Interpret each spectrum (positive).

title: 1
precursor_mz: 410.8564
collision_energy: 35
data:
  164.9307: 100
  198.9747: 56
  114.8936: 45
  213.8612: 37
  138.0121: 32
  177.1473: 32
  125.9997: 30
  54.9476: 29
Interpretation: Likely inorganic or metal-containing ion. Estimated probability 0.65. tR 0.7 min.

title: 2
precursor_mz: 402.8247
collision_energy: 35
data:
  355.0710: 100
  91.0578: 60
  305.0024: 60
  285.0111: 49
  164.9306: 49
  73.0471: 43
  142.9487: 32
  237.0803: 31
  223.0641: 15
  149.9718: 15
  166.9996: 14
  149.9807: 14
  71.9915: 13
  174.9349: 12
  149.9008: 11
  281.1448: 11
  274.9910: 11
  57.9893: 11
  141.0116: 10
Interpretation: Likely siloxane background ion. Estimated probability 0.95. tR 0.7 min.

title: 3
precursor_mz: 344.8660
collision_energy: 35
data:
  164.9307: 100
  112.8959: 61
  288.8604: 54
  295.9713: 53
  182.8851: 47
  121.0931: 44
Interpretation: Likely inorganic or metal-containing ion. Estimated probability 0.65. The spectrum may be mixed. tR 0.7 min.

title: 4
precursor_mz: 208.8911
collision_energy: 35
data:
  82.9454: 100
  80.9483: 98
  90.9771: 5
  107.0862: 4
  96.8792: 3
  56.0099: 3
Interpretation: Likely inorganic or metal-containing ion. Estimated probability 0.80. tR 0.7 min.

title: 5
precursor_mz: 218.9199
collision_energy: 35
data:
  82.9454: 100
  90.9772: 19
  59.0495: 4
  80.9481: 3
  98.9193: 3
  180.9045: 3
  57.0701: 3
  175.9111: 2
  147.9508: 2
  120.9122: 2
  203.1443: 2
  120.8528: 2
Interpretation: Tentative composition C3HCl2F3NaO2+. Estimated probability 0.58. tR 0.7 min.
Assigned peaks: 82.9454 = CHCl2+ loss of C2F3NaO2
Ranked candidates for C3HCl2F3O2 [M+Na]+: dichloromethyl 2,2,2-trifluoroacetate, O=C(OC(Cl)Cl)C(F)(F)F 0.36 | something else 0.64

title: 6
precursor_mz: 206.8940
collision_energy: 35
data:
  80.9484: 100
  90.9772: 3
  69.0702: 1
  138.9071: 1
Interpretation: Probably not a sample metabolite as such: salt cluster ion, CHO2Cl2Na4+. Estimated probability 0.97. tR 0.7 min.

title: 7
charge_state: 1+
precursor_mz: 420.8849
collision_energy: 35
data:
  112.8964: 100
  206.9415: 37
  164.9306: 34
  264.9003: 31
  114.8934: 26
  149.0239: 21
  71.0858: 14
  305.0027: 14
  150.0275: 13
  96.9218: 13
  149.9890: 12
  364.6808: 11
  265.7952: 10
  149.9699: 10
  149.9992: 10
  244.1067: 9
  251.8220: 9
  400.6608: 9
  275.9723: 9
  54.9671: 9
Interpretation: Likely inorganic or metal-containing ion. Estimated probability 0.80. tR 0.7 min.

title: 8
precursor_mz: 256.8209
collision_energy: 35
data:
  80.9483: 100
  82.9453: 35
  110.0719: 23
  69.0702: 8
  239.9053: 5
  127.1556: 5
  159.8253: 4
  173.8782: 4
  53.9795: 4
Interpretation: Likely inorganic or metal-containing ion. Estimated probability 0.80. tR 0.7 min.

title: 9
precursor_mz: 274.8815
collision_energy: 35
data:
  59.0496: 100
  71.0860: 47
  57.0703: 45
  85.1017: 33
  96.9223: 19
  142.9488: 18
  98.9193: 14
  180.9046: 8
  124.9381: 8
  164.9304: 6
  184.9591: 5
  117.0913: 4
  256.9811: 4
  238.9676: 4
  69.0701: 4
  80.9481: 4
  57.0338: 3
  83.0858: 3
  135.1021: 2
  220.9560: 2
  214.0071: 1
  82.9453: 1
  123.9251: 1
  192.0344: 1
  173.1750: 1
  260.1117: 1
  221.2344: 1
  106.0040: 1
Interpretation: By mass alone: 71.0860 C5H11+, 59.0496 C3H7O+, 57.0703 C4H9+. Formula: undetermined. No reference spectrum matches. The spectrum may be mixed. tR 0.7 min.

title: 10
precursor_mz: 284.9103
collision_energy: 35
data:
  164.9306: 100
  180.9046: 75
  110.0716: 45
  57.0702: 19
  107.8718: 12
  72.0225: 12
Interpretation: Likely inorganic or metal-containing ion. This scan alone may not settle the call. Estimated probability 0.78. tR 0.7 min.

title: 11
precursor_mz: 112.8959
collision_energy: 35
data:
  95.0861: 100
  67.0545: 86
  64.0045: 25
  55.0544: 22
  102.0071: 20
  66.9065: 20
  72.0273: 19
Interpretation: Formula: undetermined. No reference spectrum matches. tR 0.7 min.

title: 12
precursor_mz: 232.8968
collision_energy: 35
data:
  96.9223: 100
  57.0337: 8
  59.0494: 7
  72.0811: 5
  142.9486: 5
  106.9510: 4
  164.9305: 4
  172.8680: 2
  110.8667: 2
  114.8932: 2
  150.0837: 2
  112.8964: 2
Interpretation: Likely inorganic or metal-containing ion. Estimated probability 0.80. tR 0.7 min.

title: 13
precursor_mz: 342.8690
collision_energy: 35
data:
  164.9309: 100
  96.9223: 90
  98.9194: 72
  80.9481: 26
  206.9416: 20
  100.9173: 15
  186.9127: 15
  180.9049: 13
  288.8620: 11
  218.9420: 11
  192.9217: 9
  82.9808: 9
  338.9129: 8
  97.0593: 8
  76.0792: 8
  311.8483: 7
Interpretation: Likely inorganic or metal-containing ion. Estimated probability 0.80. The spectrum may be mixed. tR 0.7 min.

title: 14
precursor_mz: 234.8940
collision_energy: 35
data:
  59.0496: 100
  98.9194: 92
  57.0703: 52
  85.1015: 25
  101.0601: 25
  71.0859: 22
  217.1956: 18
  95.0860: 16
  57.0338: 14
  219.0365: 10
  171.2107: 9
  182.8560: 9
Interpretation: Formula: undetermined. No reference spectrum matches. The spectrum may be mixed. tR 0.7 min.

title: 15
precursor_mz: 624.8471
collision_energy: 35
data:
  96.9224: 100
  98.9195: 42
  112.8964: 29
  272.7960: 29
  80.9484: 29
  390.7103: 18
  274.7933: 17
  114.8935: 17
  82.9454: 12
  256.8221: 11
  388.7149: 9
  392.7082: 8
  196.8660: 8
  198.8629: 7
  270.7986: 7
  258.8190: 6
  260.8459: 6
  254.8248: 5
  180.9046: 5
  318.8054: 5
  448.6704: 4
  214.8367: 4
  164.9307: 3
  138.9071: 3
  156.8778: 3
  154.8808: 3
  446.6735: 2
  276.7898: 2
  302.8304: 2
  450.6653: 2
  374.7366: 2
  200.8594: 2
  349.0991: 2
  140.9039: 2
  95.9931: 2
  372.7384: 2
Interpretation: Likely inorganic or metal-containing ion. Estimated probability 0.80. The spectrum may be mixed. tR 0.7 min.

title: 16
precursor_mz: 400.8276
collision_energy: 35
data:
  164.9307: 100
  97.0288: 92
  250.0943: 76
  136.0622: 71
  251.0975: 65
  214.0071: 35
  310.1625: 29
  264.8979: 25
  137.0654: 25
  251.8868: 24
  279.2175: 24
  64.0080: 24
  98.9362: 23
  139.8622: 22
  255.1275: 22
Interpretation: Likely inorganic or metal-containing ion. This scan alone may not settle the call. Estimated probability 0.78. tR 0.7 min.

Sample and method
Organism: Vibrio cholerae
MS platform: Thermo Fusion Orbitrap
Study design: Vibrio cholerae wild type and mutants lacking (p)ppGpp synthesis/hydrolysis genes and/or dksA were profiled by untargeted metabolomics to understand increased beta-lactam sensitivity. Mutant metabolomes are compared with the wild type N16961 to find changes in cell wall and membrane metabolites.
Material: bacterial cells
Method: rp pos
Strain: N16961 background
Study: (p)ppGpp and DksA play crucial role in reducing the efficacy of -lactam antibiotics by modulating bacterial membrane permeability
